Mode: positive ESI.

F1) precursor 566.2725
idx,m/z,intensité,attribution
1,111.0849,80,
2,156.0179,151,
3,177.9724,94,
4,178.0164,1000,
5,184.0745,223,C10H11NNaO+
6,228.1504,88,
7,317.2357,92,
8,335.2445,119,C17H35O6+
9,336.2428,200,
10,337.2389,102,
11,409.2272,175,C19H37O7S+
12,410.2443,103,
13,441.2376,95,
14,496.2111,87,
15,510.2635,93,
16,530.2425,79,
17,531.2487,79,
18,532.2500,102,
19,546.2228,85,
20,548.2632,191,C27H43NNaO7S+ loss of H2O
21,549.2767,86,
22,550.2247,116,
-> Ion formula probably C27H45NNaO8S+. This scan alone may not settle the call. (p = 0.73). RT 3.7 min.

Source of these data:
Source given for the study: animalia
MS platform: maXis
Preparation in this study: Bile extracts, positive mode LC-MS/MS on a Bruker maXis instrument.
Material: bile
Method: positive mode LC-MS/MS, maXis
Dataset: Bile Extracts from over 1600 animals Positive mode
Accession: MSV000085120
